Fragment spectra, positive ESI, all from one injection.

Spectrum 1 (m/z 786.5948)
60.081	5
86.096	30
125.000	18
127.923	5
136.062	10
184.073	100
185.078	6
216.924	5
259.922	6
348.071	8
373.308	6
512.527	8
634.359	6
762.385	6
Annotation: Low-mass fragments fit 86.096 C5H12N+, 60.081 C3H10N+. No confident formula. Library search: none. Elutes at 63 s.

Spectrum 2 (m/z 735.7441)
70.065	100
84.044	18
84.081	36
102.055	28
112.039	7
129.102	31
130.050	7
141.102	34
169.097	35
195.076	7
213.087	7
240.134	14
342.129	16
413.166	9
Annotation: Low-mass fragments fit 169.097 C8H13N2O2+, 141.102 C7H13N2O+, 130.050 C5H8NO3+, 129.102 C6H13N2O+, 112.039 C5H6NO2+, 102.055 C4H8NO2+, 84.081 C5H10N+, 84.044 C4H6NO+, 70.065 C4H8N+. Commonly read as 84.081 (lysine or pipecolate immonium), 84.044 (glutamate or glutamine fragment), 70.065 (proline immonium), though other structures fit. Formula candidates: C46H95N4O2+ (score 0.19, explains 68%). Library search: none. Elutes at 199 s.

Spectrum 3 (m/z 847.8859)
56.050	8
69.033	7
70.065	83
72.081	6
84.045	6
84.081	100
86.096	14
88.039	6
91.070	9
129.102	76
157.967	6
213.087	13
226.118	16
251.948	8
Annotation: Low-mass fragments fit 129.102 C6H13N2O+, 88.039 C3H6NO2+, 86.096 C5H12N+, 84.081 C5H10N+, 84.045 C4H6NO+, 72.081 C4H10N+, 70.065 C4H8N+, 69.033 C4H5O+, 56.050 C3H6N+. Commonly read as 84.081 (lysine or pipecolate immonium), 70.065 (proline immonium), though other structures fit. No confident formula. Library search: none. Elutes at 230 s.

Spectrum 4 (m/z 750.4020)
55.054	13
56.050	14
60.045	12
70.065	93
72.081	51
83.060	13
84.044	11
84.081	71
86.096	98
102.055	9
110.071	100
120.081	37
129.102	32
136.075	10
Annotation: Low-mass fragments fit 136.075 C8H10NO+, 129.102 C6H13N2O+, 120.081 C8H10N+, 110.071 C5H8N3+, 102.055 C4H8NO2+, 86.096 C5H12N+, 84.081 C5H10N+, 84.044 C4H6NO+, 83.060 C4H7N2+, 72.081 C4H10N+, 70.065 C4H8N+, 60.045 C2H6NO+, 56.050 C3H6N+, 55.054 C4H7+. Commonly read as 120.081 (phenylalanine immonium), 110.071 (histidine immonium), 86.096 (leucine or isoleucine immonium), though other structures fit. Formula candidates: C34H60N3O15+ (score 0.22, explains 95%). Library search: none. Elutes at 292 s.

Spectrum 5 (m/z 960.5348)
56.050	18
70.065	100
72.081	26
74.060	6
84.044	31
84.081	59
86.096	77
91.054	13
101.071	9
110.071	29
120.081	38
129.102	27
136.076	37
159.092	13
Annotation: Low-mass fragments fit 159.092 C10H11N2+, 136.076 C8H10NO+, 129.102 C6H13N2O+, 120.081 C8H10N+, 110.071 C5H8N3+, 101.071 C4H9N2O+, 91.054 C7H7+, 86.096 C5H12N+, 84.081 C5H10N+, 84.044 C4H6NO+, 74.060 C3H8NO+, 72.081 C4H10N+, 70.065 C4H8N+, 56.050 C3H6N+. Commonly read as 136.076 (tyrosine immonium), 120.081 (phenylalanine immonium), 110.071 (histidine immonium), though other structures fit. No confident formula. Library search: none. Elutes at 302 s.

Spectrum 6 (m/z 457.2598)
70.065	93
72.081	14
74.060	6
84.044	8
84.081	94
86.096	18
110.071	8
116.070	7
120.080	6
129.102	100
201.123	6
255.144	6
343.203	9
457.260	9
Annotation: Low-mass fragments fit 129.102 C6H13N2O+, 120.080 C8H10N+, 116.070 C5H10NO2+, 110.071 C5H8N3+, 86.096 C5H12N+, 84.081 C5H10N+, 84.044 C4H6NO+, 74.060 C3H8NO+, 72.081 C4H10N+, 70.065 C4H8N+. Commonly read as 86.096 (leucine or isoleucine immonium), 84.081 (lysine or pipecolate immonium), 70.065 (proline immonium), though other structures fit. No confident formula. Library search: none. Elutes at 191 s.

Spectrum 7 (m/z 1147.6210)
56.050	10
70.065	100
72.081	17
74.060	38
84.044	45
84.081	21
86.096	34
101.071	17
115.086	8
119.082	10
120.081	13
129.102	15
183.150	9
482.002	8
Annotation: Low-mass fragments fit 129.102 C6H13N2O+, 120.081 C8H10N+, 119.082 C4H11N2O2+, 115.086 C5H11N2O+, 101.071 C4H9N2O+, 86.096 C5H12N+, 84.081 C5H10N+, 84.044 C4H6NO+, 74.060 C3H8NO+, 72.081 C4H10N+, 70.065 C4H8N+, 56.050 C3H6N+. Commonly read as 86.096 (leucine or isoleucine immonium), 84.081 (lysine or pipecolate immonium), 84.044 (glutamate or glutamine fragment), though other structures fit. No confident formula. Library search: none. Elutes at 284 s.

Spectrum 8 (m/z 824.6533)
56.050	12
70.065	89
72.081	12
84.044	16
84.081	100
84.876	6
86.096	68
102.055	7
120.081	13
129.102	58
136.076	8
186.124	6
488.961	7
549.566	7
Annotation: Low-mass fragments fit 136.076 C8H10NO+, 129.102 C6H13N2O+, 120.081 C8H10N+, 102.055 C4H8NO2+, 86.096 C5H12N+, 84.081 C5H10N+, 84.044 C4H6NO+, 72.081 C4H10N+, 70.065 C4H8N+, 56.050 C3H6N+. Commonly read as 86.096 (leucine or isoleucine immonium), 84.081 (lysine or pipecolate immonium), 84.044 (glutamate or glutamine fragment), though other structures fit. No confident formula. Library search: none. Elutes at 280 s.

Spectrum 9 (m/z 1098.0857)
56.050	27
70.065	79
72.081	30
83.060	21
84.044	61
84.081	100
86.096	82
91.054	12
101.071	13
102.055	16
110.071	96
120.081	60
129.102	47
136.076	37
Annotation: Low-mass fragments fit 136.076 C8H10NO+, 129.102 C6H13N2O+, 120.081 C8H10N+, 110.071 C5H8N3+, 102.055 C4H8NO2+, 101.071 C4H9N2O+, 91.054 C7H7+, 86.096 C5H12N+, 84.081 C5H10N+, 84.044 C4H6NO+, 83.060 C4H7N2+, 72.081 C4H10N+, 70.065 C4H8N+, 56.050 C3H6N+. Commonly read as 136.076 (tyrosine immonium), 120.081 (phenylalanine immonium), 110.071 (histidine immonium), though other structures fit. No confident formula. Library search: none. Elutes at 286 s.

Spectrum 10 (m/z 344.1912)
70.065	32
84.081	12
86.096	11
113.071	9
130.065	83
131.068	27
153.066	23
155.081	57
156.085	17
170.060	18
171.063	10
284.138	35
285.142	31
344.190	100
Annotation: Likely formula C17H22N6O2 ([M+H]+, ion C17H23N6O2+). What was isolated is the M+1 isotope of that ion. (p = 0.79). Elutes at 183 s.

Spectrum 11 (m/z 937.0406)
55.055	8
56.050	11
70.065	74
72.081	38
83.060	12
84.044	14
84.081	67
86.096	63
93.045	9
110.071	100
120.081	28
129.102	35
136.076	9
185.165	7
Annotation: Low-mass fragments fit 136.076 C8H10NO+, 129.102 C6H13N2O+, 120.081 C8H10N+, 110.071 C5H8N3+, 93.045 C5H5N2+, 86.096 C5H12N+, 84.081 C5H10N+, 84.044 C4H6NO+, 83.060 C4H7N2+, 72.081 C4H10N+, 70.065 C4H8N+, 56.050 C3H6N+, 55.055 C4H7+. Commonly read as 120.081 (phenylalanine immonium), 110.071 (histidine immonium), 86.096 (leucine or isoleucine immonium), though other structures fit. No confident formula. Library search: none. Elutes at 288 s.

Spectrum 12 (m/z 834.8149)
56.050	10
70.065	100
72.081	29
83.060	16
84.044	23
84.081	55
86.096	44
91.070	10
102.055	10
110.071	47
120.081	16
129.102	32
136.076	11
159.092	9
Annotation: Low-mass fragments fit 159.092 C10H11N2+, 136.076 C8H10NO+, 129.102 C6H13N2O+, 120.081 C8H10N+, 110.071 C5H8N3+, 102.055 C4H8NO2+, 86.096 C5H12N+, 84.081 C5H10N+, 84.044 C4H6NO+, 83.060 C4H7N2+, 72.081 C4H10N+, 70.065 C4H8N+, 56.050 C3H6N+. Commonly read as 120.081 (phenylalanine immonium), 110.071 (histidine immonium), 86.096 (leucine or isoleucine immonium), though other structures fit. No confident formula. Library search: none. Elutes at 292 s.

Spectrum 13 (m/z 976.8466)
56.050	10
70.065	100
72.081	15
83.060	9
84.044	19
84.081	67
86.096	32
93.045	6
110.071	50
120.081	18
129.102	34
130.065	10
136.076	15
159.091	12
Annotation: Low-mass fragments fit 159.091 C10H11N2+, 136.076 C8H10NO+, 130.065 C9H8N+, 129.102 C6H13N2O+, 120.081 C8H10N+, 110.071 C5H8N3+, 93.045 C5H5N2+, 86.096 C5H12N+, 84.081 C5H10N+, 84.044 C4H6NO+, 83.060 C4H7N2+, 72.081 C4H10N+, 70.065 C4H8N+, 56.050 C3H6N+. Commonly read as 120.081 (phenylalanine immonium), 110.071 (histidine immonium), 86.096 (leucine or isoleucine immonium), though other structures fit. No confident formula. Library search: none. Elutes at 291 s.

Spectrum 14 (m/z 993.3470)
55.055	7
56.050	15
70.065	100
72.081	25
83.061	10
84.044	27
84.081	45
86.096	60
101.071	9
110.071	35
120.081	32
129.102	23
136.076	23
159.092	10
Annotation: Low-mass fragments fit 159.092 C10H11N2+, 136.076 C8H10NO+, 129.102 C6H13N2O+, 120.081 C8H10N+, 110.071 C5H8N3+, 101.071 C4H9N2O+, 86.096 C5H12N+, 84.081 C5H10N+, 84.044 C4H6NO+, 83.061 C4H7N2+, 72.081 C4H10N+, 70.065 C4H8N+, 56.050 C3H6N+, 55.055 C4H7+. Commonly read as 136.076 (tyrosine immonium), 120.081 (phenylalanine immonium), 110.071 (histidine immonium), though other structures fit. No confident formula. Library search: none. Elutes at 304 s.

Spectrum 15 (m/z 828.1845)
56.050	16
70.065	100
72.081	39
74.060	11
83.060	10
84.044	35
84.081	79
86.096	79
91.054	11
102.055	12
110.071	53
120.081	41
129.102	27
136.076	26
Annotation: Low-mass fragments fit 136.076 C8H10NO+, 129.102 C6H13N2O+, 120.081 C8H10N+, 110.071 C5H8N3+, 102.055 C4H8NO2+, 91.054 C7H7+, 86.096 C5H12N+, 84.081 C5H10N+, 84.044 C4H6NO+, 83.060 C4H7N2+, 74.060 C3H8NO+, 72.081 C4H10N+, 70.065 C4H8N+, 56.050 C3H6N+. Commonly read as 136.076 (tyrosine immonium), 120.081 (phenylalanine immonium), 110.071 (histidine immonium), though other structures fit. No confident formula. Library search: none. Elutes at 295 s.

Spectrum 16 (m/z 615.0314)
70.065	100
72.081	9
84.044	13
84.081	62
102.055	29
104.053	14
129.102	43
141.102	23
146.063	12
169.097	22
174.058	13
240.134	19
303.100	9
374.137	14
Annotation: Low-mass fragments fit 169.097 C8H13N2O2+, 141.102 C7H13N2O+, 129.102 C6H13N2O+, 102.055 C4H8NO2+, 84.081 C5H10N+, 84.044 C4H6NO+, 72.081 C4H10N+, 70.065 C4H8N+. Commonly read as 84.081 (lysine or pipecolate immonium), 70.065 (proline immonium), though other structures fit. No confident formula. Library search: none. Elutes at 188 s.

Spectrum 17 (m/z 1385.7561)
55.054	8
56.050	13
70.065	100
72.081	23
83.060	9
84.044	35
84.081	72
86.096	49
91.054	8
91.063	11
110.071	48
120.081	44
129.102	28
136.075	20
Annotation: Low-mass fragments fit 136.075 C8H10NO+, 129.102 C6H13N2O+, 120.081 C8H10N+, 110.071 C5H8N3+, 91.054 C7H7+, 86.096 C5H12N+, 84.081 C5H10N+, 84.044 C4H6NO+, 83.060 C4H7N2+, 72.081 C4H10N+, 70.065 C4H8N+, 56.050 C3H6N+, 55.054 C4H7+. Commonly read as 136.075 (tyrosine immonium), 120.081 (phenylalanine immonium), 110.071 (histidine immonium), though other structures fit. No confident formula. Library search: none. Elutes at 303 s.

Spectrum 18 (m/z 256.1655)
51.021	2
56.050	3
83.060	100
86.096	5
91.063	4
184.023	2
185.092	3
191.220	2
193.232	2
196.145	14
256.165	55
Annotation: Ion formula probably C12H22N3O3+. Class: Carboxylic acids and derivatives. (p = 0.61). Elutes at 220 s.
Peak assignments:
- 83.060 C4H7N2+
- 86.096 C5H12N+
- 196.145 C10H18N3O+ loss of C2H4O2
- 256.165 precursor
Candidates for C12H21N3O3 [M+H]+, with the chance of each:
- 0.10 COC(=O)C(CC(C)C)NC(=O)C1CCC(N)=N1 (in silico)
- 0.04 CCC(C)C(NC(=O)C1CCC(N)=N1)C(=O)OC (in silico)
- 0.86 other

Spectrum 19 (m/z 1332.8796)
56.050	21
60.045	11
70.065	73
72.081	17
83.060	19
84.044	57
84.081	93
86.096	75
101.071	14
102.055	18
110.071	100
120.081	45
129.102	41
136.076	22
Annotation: Low-mass fragments fit 136.076 C8H10NO+, 129.102 C6H13N2O+, 120.081 C8H10N+, 110.071 C5H8N3+, 102.055 C4H8NO2+, 101.071 C4H9N2O+, 86.096 C5H12N+, 84.081 C5H10N+, 84.044 C4H6NO+, 83.060 C4H7N2+, 72.081 C4H10N+, 70.065 C4H8N+, 60.045 C2H6NO+, 56.050 C3H6N+. Commonly read as 136.076 (tyrosine immonium), 120.081 (phenylalanine immonium), 110.071 (histidine immonium), though other structures fit. No confident formula. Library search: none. Elutes at 285 s.

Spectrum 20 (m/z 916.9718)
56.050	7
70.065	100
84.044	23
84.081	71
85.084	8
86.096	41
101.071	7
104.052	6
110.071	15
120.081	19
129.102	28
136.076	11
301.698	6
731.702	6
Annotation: Low-mass fragments fit 136.076 C8H10NO+, 129.102 C6H13N2O+, 120.081 C8H10N+, 110.071 C5H8N3+, 101.071 C4H9N2O+, 86.096 C5H12N+, 84.081 C5H10N+, 84.044 C4H6NO+, 70.065 C4H8N+, 56.050 C3H6N+. Commonly read as 120.081 (phenylalanine immonium), 110.071 (histidine immonium), 86.096 (leucine or isoleucine immonium), though other structures fit. No confident formula. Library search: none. Elutes at 267 s.

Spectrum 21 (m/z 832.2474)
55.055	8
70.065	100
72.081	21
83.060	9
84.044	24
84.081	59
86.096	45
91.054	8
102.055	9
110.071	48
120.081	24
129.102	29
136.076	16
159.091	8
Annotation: Low-mass fragments fit 159.091 C10H11N2+, 136.076 C8H10NO+, 129.102 C6H13N2O+, 120.081 C8H10N+, 110.071 C5H8N3+, 102.055 C4H8NO2+, 91.054 C7H7+, 86.096 C5H12N+, 84.081 C5H10N+, 84.044 C4H6NO+, 83.060 C4H7N2+, 72.081 C4H10N+, 70.065 C4H8N+, 55.055 C4H7+. Commonly read as 136.076 (tyrosine immonium), 120.081 (phenylalanine immonium), 110.071 (histidine immonium), though other structures fit. No confident formula. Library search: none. Elutes at 292 s.

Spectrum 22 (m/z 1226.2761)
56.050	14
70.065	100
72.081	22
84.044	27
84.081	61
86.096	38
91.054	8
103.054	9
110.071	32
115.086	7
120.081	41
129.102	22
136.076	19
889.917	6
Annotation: Low-mass fragments fit 136.076 C8H10NO+, 129.102 C6H13N2O+, 120.081 C8H10N+, 115.086 C5H11N2O+, 110.071 C5H8N3+, 103.054 C8H7+, 91.054 C7H7+, 86.096 C5H12N+, 84.081 C5H10N+, 84.044 C4H6NO+, 72.081 C4H10N+, 70.065 C4H8N+, 56.050 C3H6N+. Commonly read as 136.076 (tyrosine immonium), 120.081 (phenylalanine immonium), 110.071 (histidine immonium), though other structures fit. No confident formula. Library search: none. Elutes at 297 s.

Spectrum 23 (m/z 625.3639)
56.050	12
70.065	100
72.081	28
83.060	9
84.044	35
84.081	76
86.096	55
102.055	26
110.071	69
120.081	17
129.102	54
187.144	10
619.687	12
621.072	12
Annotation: Low-mass fragments fit 129.102 C6H13N2O+, 120.081 C8H10N+, 110.071 C5H8N3+, 102.055 C4H8NO2+, 86.096 C5H12N+, 84.081 C5H10N+, 84.044 C4H6NO+, 83.060 C4H7N2+, 72.081 C4H10N+, 70.065 C4H8N+, 56.050 C3H6N+. Commonly read as 120.081 (phenylalanine immonium), 110.071 (histidine immonium), 86.096 (leucine or isoleucine immonium), though other structures fit. No confident formula. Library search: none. Elutes at 228 s.

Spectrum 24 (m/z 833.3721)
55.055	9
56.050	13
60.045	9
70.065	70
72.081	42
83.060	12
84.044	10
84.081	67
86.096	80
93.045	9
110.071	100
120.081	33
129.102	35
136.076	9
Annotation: Low-mass fragments fit 136.076 C8H10NO+, 129.102 C6H13N2O+, 120.081 C8H10N+, 110.071 C5H8N3+, 93.045 C5H5N2+, 86.096 C5H12N+, 84.081 C5H10N+, 84.044 C4H6NO+, 83.060 C4H7N2+, 72.081 C4H10N+, 70.065 C4H8N+, 60.045 C2H6NO+, 56.050 C3H6N+, 55.055 C4H7+. Commonly read as 120.081 (phenylalanine immonium), 110.071 (histidine immonium), 86.096 (leucine or isoleucine immonium), though other structures fit. No confident formula. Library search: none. Elutes at 287 s.

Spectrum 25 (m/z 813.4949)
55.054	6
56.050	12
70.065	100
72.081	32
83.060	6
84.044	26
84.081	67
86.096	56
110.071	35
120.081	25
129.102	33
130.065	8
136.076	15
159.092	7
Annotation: Low-mass fragments fit 159.092 C10H11N2+, 136.076 C8H10NO+, 130.065 C9H8N+, 129.102 C6H13N2O+, 120.081 C8H10N+, 110.071 C5H8N3+, 86.096 C5H12N+, 84.081 C5H10N+, 84.044 C4H6NO+, 83.060 C4H7N2+, 72.081 C4H10N+, 70.065 C4H8N+, 56.050 C3H6N+, 55.054 C4H7+. Commonly read as 120.081 (phenylalanine immonium), 110.071 (histidine immonium), 84.081 (lysine or pipecolate immonium), though other structures fit. No confident formula. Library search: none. Elutes at 295 s.

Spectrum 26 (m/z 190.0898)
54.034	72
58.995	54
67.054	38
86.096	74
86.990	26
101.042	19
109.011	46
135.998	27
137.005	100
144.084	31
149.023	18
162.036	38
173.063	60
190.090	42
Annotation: Losses from the precursor: NH3 to 173.063, CH2O2 to 144.084. Low-mass fragments fit 86.096 C5H12N+, 67.054 C5H7+, 54.034 C3H4N+. Commonly read as 86.096 (leucine or isoleucine immonium), though other structures fit. No confident formula. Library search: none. Elutes at 227 s.

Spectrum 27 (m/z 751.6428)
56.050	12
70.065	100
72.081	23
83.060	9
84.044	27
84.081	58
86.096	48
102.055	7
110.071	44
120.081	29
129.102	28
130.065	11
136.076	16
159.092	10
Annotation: Low-mass fragments fit 159.092 C10H11N2+, 136.076 C8H10NO+, 130.065 C9H8N+, 129.102 C6H13N2O+, 120.081 C8H10N+, 110.071 C5H8N3+, 102.055 C4H8NO2+, 86.096 C5H12N+, 84.081 C5H10N+, 84.044 C4H6NO+, 83.060 C4H7N2+, 72.081 C4H10N+, 70.065 C4H8N+, 56.050 C3H6N+. Commonly read as 136.076 (tyrosine immonium), 120.081 (phenylalanine immonium), 110.071 (histidine immonium), though other structures fit. No confident formula. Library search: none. Elutes at 293 s.

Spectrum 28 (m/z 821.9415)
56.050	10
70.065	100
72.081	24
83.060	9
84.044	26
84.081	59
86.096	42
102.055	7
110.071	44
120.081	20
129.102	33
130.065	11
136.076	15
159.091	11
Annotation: Low-mass fragments fit 159.091 C10H11N2+, 136.076 C8H10NO+, 130.065 C9H8N+, 129.102 C6H13N2O+, 120.081 C8H10N+, 110.071 C5H8N3+, 102.055 C4H8NO2+, 86.096 C5H12N+, 84.081 C5H10N+, 84.044 C4H6NO+, 83.060 C4H7N2+, 72.081 C4H10N+, 70.065 C4H8N+, 56.050 C3H6N+. Commonly read as 136.076 (tyrosine immonium), 120.081 (phenylalanine immonium), 110.071 (histidine immonium), though other structures fit. No confident formula. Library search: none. Elutes at 291 s.

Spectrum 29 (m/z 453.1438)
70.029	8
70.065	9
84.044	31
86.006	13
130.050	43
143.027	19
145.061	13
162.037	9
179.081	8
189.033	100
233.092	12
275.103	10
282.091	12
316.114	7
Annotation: Likely formula C19H24N4O7S ([M+H]+, ion C19H25N4O7S+). (p = 0.72). Elutes at 232 s.
Peak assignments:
- 70.029 C3H4NO+
- 70.065 C4H8N+
- 84.044 C4H6NO+
- 86.006 C3H4NS+
- 130.050 C5H8NO3+
- 143.027 C5H7N2OS+
- 145.061 C5H9N2O3+
- 162.037 C9H8NS+
- 179.081 C9H11N2O2+
- 233.092 C12H13N2O3+
- 282.091 C12H16N3O3S+
- 316.114 C12H18N3O7+
Candidates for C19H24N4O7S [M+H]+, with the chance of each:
- 0.18 CC(=O)NC(CCC(=O)NC(CSC=Nc1ccccc1)C(=O)NCC(=O)O)C(=O)O (in silico)
- 0.82 other

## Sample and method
Organism: Mus musculus
Instrument: Q Exactive
Extract: 70% methanol
Material: ileum
Project: BAAT knockout mouse metabolome
